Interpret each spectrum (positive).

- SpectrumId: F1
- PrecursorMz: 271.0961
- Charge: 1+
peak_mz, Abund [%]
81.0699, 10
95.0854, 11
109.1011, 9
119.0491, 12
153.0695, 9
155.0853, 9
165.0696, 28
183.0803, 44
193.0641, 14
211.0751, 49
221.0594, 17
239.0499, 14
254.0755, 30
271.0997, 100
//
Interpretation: Precursor loses C2H4O2 to 211.0751. By mass alone: 155.0853 C12H11+, 81.0699 C6H9+. No formula scored well. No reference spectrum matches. RT 4.7 min.

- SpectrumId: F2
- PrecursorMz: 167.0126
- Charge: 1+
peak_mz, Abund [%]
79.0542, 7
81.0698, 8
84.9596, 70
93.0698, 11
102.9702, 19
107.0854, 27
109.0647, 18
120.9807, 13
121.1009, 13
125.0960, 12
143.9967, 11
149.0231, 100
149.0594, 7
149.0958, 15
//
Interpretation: Reads as inorganic or metal-containing ion. A better scan would help confirm this. RT 4.7 min.

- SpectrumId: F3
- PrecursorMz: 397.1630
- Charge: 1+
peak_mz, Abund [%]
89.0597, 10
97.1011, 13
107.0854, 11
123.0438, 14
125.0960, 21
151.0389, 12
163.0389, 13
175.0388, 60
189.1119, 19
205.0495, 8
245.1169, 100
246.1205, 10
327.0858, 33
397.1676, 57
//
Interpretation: By mass alone: 125.0960 C8H13O+, 123.0438 C7H7O2+, 107.0854 C8H11+, 97.1011 C7H13+, 89.0597 C4H9O2+. Ranked ion formulas (unconfirmed): C23H25O6+, score 0.34. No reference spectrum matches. RT 4.7 min.

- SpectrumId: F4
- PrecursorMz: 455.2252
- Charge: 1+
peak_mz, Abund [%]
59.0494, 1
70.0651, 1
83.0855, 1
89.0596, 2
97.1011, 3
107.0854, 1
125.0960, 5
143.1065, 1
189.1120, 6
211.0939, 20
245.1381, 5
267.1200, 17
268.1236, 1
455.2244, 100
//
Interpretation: Best ion formula, uncertain: C21H36NaO9+. RT 4.7 min.
Assigned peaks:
  455.2244 C21H36NaO9+ (precursor)
  267.1200 C12H20NaO5+
  245.1381 C12H21O5+
  211.0939 C9H16NaO4+
  189.1120 C9H17O4+
  143.1065 C8H15O2+
  125.0960 C8H13O+
  107.0854 C8H11+
  97.1011 C7H13+
  89.0596 C4H9O2+
  83.0855 C6H11+
  59.0494 C3H7O+

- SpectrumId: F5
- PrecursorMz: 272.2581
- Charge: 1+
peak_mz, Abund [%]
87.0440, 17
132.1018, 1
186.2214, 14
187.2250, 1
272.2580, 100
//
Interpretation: Likely 3-carboxypropyl-decyl-dimethylazanium, CCCCCCCCCC[N+](C)(C)CCCC(=O)O or a close isomer (C16H34NO2, [M]+). Class: Fatty Acyls. RT 4.8 min.
Possible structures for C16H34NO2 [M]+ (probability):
  3-carboxypropyl-decyl-dimethylazanium, CCCCCCCCCC[N+](C)(C)CCCC(=O)O 0.76
  not listed 0.24
Assigned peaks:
  272.2580 C16H34NO2+ (precursor)
  186.2214 C12H28N+ (loss of C4H6O2)
  132.1018 C6H14NO2+
  87.0440 C4H7O2+

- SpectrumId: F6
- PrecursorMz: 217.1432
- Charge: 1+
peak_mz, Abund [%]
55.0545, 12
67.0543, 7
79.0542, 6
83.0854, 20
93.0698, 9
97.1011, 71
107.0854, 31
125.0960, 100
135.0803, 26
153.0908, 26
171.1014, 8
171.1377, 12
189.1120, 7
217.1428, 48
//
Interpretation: Tentatively azelaic acid monoethyl ester, CCOC(=O)CCCCCCCC(=O)O (C11H20O4, [M+H]+). RT 4.8 min.
Possible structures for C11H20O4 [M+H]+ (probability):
  azelaic acid monoethyl ester, CCOC(=O)CCCCCCCC(=O)O 0.55
  Undecanedioic acid, O=C(O)CCCCCCCCCC(=O)O 0.03
  not listed 0.42
Assigned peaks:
  217.1428 C11H21O4+ (precursor)
  189.1120 C9H17O4+ (loss of C2H4)
  171.1377 C10H19O2+ (loss of CH2O2)
  171.1014 C9H15O3+ (loss of C2H6O)
  153.0908 C9H13O2+ (loss of C2H8O2)
  135.0803 C9H11O+ (loss of C2H10O3)
  125.0960 C8H13O+ (loss of C3H8O3)
  107.0854 C8H11+
  97.1011 C7H13+
  93.0698 C7H9+
  83.0854 C6H11+
  79.0542 C6H7+
  67.0543 C5H7+
  55.0545 C4H7+

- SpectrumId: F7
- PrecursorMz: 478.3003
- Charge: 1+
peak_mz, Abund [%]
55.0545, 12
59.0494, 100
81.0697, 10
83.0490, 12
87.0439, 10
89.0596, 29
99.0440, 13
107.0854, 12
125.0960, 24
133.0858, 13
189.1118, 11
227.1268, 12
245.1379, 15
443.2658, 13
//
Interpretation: Ion C23H44NO9+, likely [M+NH4]+ of C23H40O9; structure open. RT 4.8 min.
Assigned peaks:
  245.1379 C12H21O5+
  227.1268 C12H19O4+
  189.1118 C9H17O4+
  133.0858 C6H13O3+
  125.0960 C8H13O+
  107.0854 C8H11+
  99.0440 C5H7O2+
  89.0596 C4H9O2+
  87.0439 C4H7O2+
  83.0490 C5H7O+
  81.0697 C6H9+
  59.0494 C3H7O+
  55.0545 C4H7+

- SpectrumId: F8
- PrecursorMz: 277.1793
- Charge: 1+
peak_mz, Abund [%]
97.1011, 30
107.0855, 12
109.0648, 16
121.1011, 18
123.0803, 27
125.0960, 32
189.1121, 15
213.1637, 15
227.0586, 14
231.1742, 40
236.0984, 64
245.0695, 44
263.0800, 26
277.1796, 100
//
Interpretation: Composition C17H25O3+; not identified further. RT 4.8 min.
Possible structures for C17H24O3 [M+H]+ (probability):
  13-Keto-8(14)-Podocarpen-18-oic acid, CC1(C(=O)O)CCCC2(C)C3CCC(=O)C=C3CCC12 0.44
  not listed 0.56
Assigned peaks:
  277.1796 C17H25O3+ (precursor)
  231.1742 C16H23O+ (loss of CH2O2)
  213.1637 C16H21+ (loss of CH2O2 + H2O)
  125.0960 C8H13O+
  123.0803 C8H11O+
  121.1011 C9H13+
  109.0648 C7H9O+
  107.0855 C8H11+
  97.1011 C7H13+

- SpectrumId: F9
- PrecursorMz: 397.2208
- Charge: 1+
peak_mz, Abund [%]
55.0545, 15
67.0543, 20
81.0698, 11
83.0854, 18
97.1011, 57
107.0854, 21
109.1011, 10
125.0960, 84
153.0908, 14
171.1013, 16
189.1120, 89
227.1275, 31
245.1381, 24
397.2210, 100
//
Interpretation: Best ion formula, uncertain: C21H33O7+. Another ion of the same compound would help confirm this. RT 4.8 min.
Assigned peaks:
  397.2210 C21H33O7+ (precursor)
  245.1381 C12H21O5+
  227.1275 C12H19O4+
  189.1120 C9H17O4+
  171.1013 C9H15O3+
  153.0908 C9H13O2+
  125.0960 C8H13O+
  109.1011 C8H13+
  107.0854 C8H11+
  97.1011 C7H13+
  83.0854 C6H11+
  81.0698 C6H9+
  67.0543 C5H7+
  55.0545 C4H7+

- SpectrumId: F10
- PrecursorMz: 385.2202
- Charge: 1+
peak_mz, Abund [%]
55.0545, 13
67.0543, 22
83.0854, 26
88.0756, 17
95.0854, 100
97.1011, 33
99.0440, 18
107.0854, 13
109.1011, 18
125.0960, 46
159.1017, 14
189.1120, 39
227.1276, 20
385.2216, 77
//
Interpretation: Best ion formula, uncertain: C20H33O7+. Another ion of the same compound would help confirm this. RT 4.8 min.
Assigned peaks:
  385.2216 C20H33O7+ (precursor)
  227.1276 C12H19O4+
  189.1120 C9H17O4+
  159.1017 C8H15O3+
  125.0960 C8H13O+
  109.1011 C8H13+
  107.0854 C8H11+
  99.0440 C5H7O2+
  97.1011 C7H13+
  95.0854 C7H11+
  83.0854 C6H11+
  67.0543 C5H7+
  55.0545 C4H7+

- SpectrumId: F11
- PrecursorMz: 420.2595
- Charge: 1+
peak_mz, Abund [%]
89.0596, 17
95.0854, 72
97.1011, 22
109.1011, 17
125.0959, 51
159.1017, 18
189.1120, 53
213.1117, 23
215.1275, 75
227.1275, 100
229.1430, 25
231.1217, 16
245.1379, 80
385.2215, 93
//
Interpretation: Best ion formula, uncertain: C20H38NO8+. RT 4.8 min.
Assigned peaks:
  385.2215 C20H33O7+ (loss of H2O + NH3)
  245.1379 C12H21O5+
  231.1217 C11H19O5+
  229.1430 C12H21O4+
  227.1275 C12H19O4+
  215.1275 C11H19O4+
  213.1117 C11H17O4+
  189.1120 C9H17O4+
  159.1017 C8H15O3+
  125.0959 C8H13O+
  109.1011 C8H13+
  97.1011 C7H13+
  95.0854 C7H11+
  89.0596 C4H9O2+

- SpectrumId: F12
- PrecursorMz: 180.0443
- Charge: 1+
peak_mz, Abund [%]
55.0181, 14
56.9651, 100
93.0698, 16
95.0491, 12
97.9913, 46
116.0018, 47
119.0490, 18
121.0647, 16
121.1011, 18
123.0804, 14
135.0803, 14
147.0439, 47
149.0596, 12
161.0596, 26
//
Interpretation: By mass alone: 55.0181 C3H3O+. No formula scored well. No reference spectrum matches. RT 4.8 min.

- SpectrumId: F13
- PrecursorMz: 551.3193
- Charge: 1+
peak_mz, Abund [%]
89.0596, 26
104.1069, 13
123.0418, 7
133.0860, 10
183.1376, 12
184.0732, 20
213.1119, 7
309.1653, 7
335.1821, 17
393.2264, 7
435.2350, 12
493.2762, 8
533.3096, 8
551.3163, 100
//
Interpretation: Precursor loses H2O to 533.3096. By mass alone: 133.0860 C6H13O3+, 104.1069 C5H14NO+, 89.0596 C4H9O2+. Often a marker: 133.0860 (polyethylene glycol unit), 104.1069 (choline), 89.0596 (polyethylene glycol unit); isomers are possible. No formula scored well. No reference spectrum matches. RT 4.8 min.

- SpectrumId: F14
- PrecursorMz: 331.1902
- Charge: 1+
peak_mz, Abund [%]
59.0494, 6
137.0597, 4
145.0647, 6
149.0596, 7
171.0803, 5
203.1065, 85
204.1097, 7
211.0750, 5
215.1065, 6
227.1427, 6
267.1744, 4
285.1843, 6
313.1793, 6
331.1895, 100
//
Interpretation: Tentatively 15-Hydroxy-7-oxodehydroabietic acid, CC(C)(O)c1ccc2c(c1)C(=O)CC1C(C)(C(=O)O)CCCC21C (C20H26O4, [M+H]+). Class: Prenol lipids. RT 4.8 min.
Possible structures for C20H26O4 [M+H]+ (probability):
  15-Hydroxy-7-oxodehydroabietic acid, CC(C)(O)c1ccc2c(c1)C(=O)CC1C(C)(C(=O)O)CCCC21C 0.59
  not listed 0.41
Assigned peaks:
  331.1895 C20H27O4+ (precursor)
  313.1793 C20H25O3+ (loss of H2O)
  285.1843 C19H25O2+ (loss of CH2O2)
  267.1744 C19H23O+ (loss of CH2O2 + H2O)
  227.1427 C16H19O+
  215.1065 C14H15O2+
  203.1065 C13H15O2+
  171.0803 C12H11O+
  149.0596 C9H9O2+
  145.0647 C10H9O+
  137.0597 C8H9O2+
  59.0494 C3H7O+

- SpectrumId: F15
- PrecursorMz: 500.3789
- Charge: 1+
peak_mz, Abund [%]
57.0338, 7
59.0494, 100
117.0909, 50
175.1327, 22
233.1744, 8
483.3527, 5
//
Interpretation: [M+NH4]+ of C24H50O9, probably PPG (8), CC(O)COC(C)COC(C)COC(C)COC(C)COC(C)COC(C)COC(C)CO. RT 4.8 min.
Possible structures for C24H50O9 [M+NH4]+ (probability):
  PPG (8), CC(O)COC(C)COC(C)COC(C)COC(C)COC(C)COC(C)COC(C)CO 0.72
  CC(O)COC(C)COC(C)COC(C)COCC(C)OCC(C)OCC(C)OCC(C)O 0.06
  not listed 0.22
Assigned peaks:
  483.3527 C24H51O9+ (loss of NH3)
  233.1744 C12H25O4+
  175.1327 C9H19O3+
  117.0909 C6H13O2+
  59.0494 C3H7O+
  57.0338 C3H5O+

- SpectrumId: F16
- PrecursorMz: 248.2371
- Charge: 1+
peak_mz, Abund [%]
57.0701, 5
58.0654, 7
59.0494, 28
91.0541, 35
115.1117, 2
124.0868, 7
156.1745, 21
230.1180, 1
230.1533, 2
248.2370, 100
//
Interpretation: [M]+ of C17H30N, probably Benzyl-dimethyl-octylammonium, CCCCCCCC[N+](C)(C)Cc1ccccc1. Class: Benzene and substituted derivatives. RT 4.9 min.
Possible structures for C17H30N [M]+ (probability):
  Benzyl-dimethyl-octylammonium, CCCCCCCC[N+](C)(C)Cc1ccccc1 0.77
  not listed 0.23
Assigned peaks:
  248.2370 C17H30N+ (precursor)
  156.1745 C10H22N+ (loss of C7H8)
  91.0541 C7H7+ benzyl/tropylium
  58.0654 C3H8N+ dimethyliminium
  57.0701 C4H9+ (*CCCC)

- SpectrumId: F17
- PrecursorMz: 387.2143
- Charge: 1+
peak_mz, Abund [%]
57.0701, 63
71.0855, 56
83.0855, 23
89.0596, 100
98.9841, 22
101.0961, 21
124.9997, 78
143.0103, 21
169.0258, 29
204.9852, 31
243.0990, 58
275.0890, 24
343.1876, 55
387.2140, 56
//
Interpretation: Best ion formula, uncertain: C16H36O8P+. A better scan would help confirm this. RT 4.9 min.
Possible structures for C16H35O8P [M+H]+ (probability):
  bis[2-(2-butoxyethoxy)ethyl] hydrogen phosphate, CCCCOCCOCCOP(=O)(O)OCCOCCOCCCC 0.22
  not listed 0.78
Assigned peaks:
  387.2140 C16H36O8P+ (precursor)
  343.1876 C14H32O7P+ (loss of C2H4O)
  275.0890 C8H20O8P+
  243.0990 C8H20O6P+
  169.0258 C4H10O5P+
  143.0103 C2H8O5P+
  124.9997 C2H6O4P+
  101.0961 C6H13O+
  98.9841 H4O4P+
  89.0596 C4H9O2+
  83.0855 C6H11+
  71.0855 C5H11+
  57.0701 C4H9+

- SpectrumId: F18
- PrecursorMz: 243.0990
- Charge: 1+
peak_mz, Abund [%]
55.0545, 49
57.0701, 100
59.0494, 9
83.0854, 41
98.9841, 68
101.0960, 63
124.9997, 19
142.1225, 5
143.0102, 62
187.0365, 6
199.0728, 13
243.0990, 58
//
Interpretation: [M+H]+ of C8H19O6P, probably 2-butoxyethyl 2-hydroxyethyl hydrogen phosphate, CCCCOCCOP(=O)(O)OCCO. RT 4.9 min.
Possible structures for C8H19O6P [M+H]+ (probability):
  2-butoxyethyl 2-hydroxyethyl hydrogen phosphate, CCCCOCCOP(=O)(O)OCCO 0.70
  2-(2-butoxyethoxy)ethyl dihydrogen phosphate, CCCCOCCOCCOP(=O)(O)O 0.05
  not listed 0.25
Assigned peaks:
  243.0990 C8H20O6P+ (precursor)
  199.0728 C6H16O5P+ (loss of C2H4O)
  187.0365 C4H12O6P+ (*OCCOP(=O)(O)OCCO)
  143.0102 C2H8O5P+
  124.9997 C2H6O4P+
  101.0960 C6H13O+ (*CCOCCCC)
  98.9841 H4O4P+
  83.0854 C6H11+
  59.0494 C3H7O+
  57.0701 C4H9+ (*CCCC)
  55.0545 C4H7+

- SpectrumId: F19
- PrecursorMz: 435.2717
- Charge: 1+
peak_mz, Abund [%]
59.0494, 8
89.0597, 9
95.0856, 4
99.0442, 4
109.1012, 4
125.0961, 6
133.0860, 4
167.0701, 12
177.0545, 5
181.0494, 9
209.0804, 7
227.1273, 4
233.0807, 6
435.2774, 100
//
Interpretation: By mass alone: 133.0860 C6H13O3+, 125.0961 C8H13O+, 109.1012 C8H13+, 99.0442 C5H7O2+, 95.0856 C7H11+, 89.0597 C4H9O2+, 59.0494 C3H7O+. Often a marker: 133.0860 (polyethylene glycol unit), 89.0597 (polyethylene glycol unit); isomers are possible. Ranked ion formulas (unconfirmed): C23H40NaO6+, score 0.47. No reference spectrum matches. RT 4.9 min.

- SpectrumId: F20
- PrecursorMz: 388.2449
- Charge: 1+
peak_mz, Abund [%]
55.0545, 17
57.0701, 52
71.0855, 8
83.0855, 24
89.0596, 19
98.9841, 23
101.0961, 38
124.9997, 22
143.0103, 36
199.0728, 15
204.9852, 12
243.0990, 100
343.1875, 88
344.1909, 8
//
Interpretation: Ion C16H39NO7P+, likely [M+NH4]+ of C16H35O7P; structure open. RT 4.9 min.
Assigned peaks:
  343.1875 C14H32O7P+ (loss of C2H7N)
  243.0990 C8H20O6P+
  199.0728 C6H16O5P+
  143.0103 C2H8O5P+
  124.9997 C2H6O4P+
  101.0961 C6H13O+
  98.9841 H4O4P+
  89.0596 C4H9O2+
  83.0855 C6H11+
  71.0855 C5H11+
  57.0701 C4H9+
  55.0545 C4H7+

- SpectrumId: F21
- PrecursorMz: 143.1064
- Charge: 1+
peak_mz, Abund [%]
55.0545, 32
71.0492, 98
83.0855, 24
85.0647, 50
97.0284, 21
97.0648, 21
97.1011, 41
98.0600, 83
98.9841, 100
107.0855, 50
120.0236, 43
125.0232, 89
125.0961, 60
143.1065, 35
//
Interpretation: Precursor loses H2O to 125.0961, 2 H2O to 107.0855, CH2O2 to 97.1011, C2H4O2 to 83.0855. By mass alone: 125.0961 C8H13O+, 98.0600 C5H8NO+, 97.1011 C7H13+, 97.0648 C6H9O+, 85.0647 C5H9O+, 83.0855 C6H11+, 71.0492 C4H7O+, 55.0545 C4H7+. No formula scored well. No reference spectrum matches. RT 4.9 min.

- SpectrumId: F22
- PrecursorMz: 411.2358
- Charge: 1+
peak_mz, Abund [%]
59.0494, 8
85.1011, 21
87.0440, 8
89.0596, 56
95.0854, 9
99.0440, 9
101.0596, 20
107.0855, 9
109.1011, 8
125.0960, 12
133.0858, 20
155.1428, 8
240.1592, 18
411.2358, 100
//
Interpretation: By mass alone: 155.1428 C10H19O+, 133.0858 C6H13O3+, 125.0960 C8H13O+, 109.1011 C8H13+, 107.0855 C8H11+, 101.0596 C5H9O2+, 99.0440 C5H7O2+, 95.0854 C7H11+, 89.0596 C4H9O2+, 87.0440 C4H7O2+, 85.1011 C6H13+, 59.0494 C3H7O+. Often a marker: 133.0858 (polyethylene glycol unit), 89.0596 (polyethylene glycol unit); isomers are possible. Ranked ion formulas (unconfirmed): C22H35O7+, score 0.09. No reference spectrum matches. RT 4.9 min.

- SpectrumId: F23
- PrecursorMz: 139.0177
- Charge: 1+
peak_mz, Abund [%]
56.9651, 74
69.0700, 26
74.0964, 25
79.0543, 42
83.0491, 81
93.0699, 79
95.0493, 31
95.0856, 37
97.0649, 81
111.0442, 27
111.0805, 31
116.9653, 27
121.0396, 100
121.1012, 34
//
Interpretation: No formula scored well. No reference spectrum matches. RT 5.0 min.

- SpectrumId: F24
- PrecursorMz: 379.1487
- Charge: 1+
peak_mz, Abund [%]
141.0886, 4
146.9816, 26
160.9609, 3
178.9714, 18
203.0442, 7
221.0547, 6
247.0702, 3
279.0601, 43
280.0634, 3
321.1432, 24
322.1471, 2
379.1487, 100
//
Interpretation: Ion C14H29NaO8P+, likely [M+Na]+ of C14H29O8P; structure open. RT 5.0 min.
Possible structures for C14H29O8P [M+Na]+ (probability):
  CCCCOCCOP(=O)(OCCOCCCC)OCC(=O)O (in silico) 0.15
  2-bis(hexylperoxy)phosphoryloxyacetic acid, CCCCCCOOP(=O)(OCC(=O)O)OOCCCCCC 0.03
  not listed 0.82
Assigned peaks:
  379.1487 C14H29NaO8P+ (precursor)
  321.1432 C12H27NaO6P+ (loss of C2H2O2)
  279.0601 C8H17NaO7P+
  247.0702 C8H17NaO5P+
  221.0547 C6H15NaO5P+
  203.0442 C6H13NaO4P+
  178.9714 C2H5NaO6P+
  160.9609 C2H3NaO5P+
  146.9816 C2H5NaO4P+
  141.0886 C6H14NaO2+

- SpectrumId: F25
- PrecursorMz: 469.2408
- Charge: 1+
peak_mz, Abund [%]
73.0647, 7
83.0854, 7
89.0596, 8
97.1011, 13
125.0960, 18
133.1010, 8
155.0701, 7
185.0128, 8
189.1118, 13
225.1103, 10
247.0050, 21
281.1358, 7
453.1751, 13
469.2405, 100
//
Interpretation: Best ion formula, uncertain: C22H38NaO9+. RT 5.0 min.
Assigned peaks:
  469.2405 C22H38NaO9+ (precursor)
  281.1358 C13H22NaO5+
  247.0050 C6H8NaO9+
  225.1103 C10H18NaO4+
  189.1118 C9H17O4+
  155.0701 C8H11O3+
  133.1010 C10H13+
  125.0960 C8H13O+
  97.1011 C7H13+
  89.0596 C4H9O2+
  83.0854 C6H11+
  73.0647 C4H9O+

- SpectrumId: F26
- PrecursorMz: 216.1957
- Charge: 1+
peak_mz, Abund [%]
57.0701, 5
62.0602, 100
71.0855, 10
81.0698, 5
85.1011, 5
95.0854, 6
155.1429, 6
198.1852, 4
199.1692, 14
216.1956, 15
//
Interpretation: Tentatively NAE 10:0, CCCCCCCCCC(=O)NCCO (C12H25NO2, [M+H]+). RT 5.0 min.
Possible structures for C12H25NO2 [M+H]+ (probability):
  NAE 10:0, CCCCCCCCCC(=O)NCCO 0.67
  1-(2-hydroxyethylamino)dec-1-en-2-ol, CCCCCCCCC(O)=CNCCO 0.03
  not listed 0.30
Assigned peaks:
  216.1956 C12H26NO2+ (precursor)
  199.1692 C12H23O2+ (loss of NH3)
  198.1852 C12H24NO+ (loss of H2O)
  155.1429 C10H19O+ (loss of C2H7NO)
  95.0854 C7H11+
  85.1011 C6H13+
  81.0698 C6H9+
  71.0855 C5H11+
  62.0602 C2H8NO+
  57.0701 C4H9+

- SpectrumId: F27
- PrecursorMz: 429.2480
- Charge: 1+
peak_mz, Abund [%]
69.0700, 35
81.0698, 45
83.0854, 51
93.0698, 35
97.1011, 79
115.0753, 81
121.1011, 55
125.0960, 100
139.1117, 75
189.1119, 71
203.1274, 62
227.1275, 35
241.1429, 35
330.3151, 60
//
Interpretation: By mass alone: 139.1117 C9H15O+, 125.0960 C8H13O+, 121.1011 C9H13+, 115.0753 C6H11O2+, 97.1011 C7H13+, 93.0698 C7H9+, 83.0854 C6H11+, 81.0698 C6H9+, 69.0700 C5H9+. No formula scored well. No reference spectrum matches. RT 5.1 min.

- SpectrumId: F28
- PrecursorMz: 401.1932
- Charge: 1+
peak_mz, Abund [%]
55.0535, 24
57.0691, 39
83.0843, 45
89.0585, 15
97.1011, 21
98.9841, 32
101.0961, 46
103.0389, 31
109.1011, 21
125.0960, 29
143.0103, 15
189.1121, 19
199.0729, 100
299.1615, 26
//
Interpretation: By mass alone: 125.0960 C8H13O+, 109.1011 C8H13+, 103.0389 C4H7O3+, 101.0961 C6H13O+, 97.1011 C7H13+, 55.0535 C4H7+. No formula scored well. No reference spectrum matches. RT 5.1 min.

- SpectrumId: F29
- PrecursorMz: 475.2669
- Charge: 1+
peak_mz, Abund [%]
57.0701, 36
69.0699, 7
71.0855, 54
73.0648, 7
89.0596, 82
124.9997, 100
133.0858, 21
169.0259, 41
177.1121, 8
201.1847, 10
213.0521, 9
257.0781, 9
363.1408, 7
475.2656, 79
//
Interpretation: Ion C20H44O10P+, likely [M+H]+ of C20H43O10P; structure open. A better scan would help confirm this. RT 5.1 min.
Assigned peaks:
  475.2656 C20H44O10P+ (precursor)
  363.1408 C12H28O10P+
  257.0781 C8H18O7P+
  213.0521 C6H14O6P+
  201.1847 C12H25O2+
  177.1121 C8H17O4+
  169.0259 C4H10O5P+
  133.0858 C6H13O3+
  124.9997 C2H6O4P+
  89.0596 C4H9O2+
  73.0648 C4H9O+
  71.0855 C5H11+
  69.0699 C5H9+
  57.0701 C4H9+

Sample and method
Source given for the study: built environment
Instrument: Q Exactive
Setting: research building
Method: C18 positive ESI Q Exactive Plus
Extract: 50% ethanol
Material: linoleum surface swab
Surface location: floor_by_exit
Data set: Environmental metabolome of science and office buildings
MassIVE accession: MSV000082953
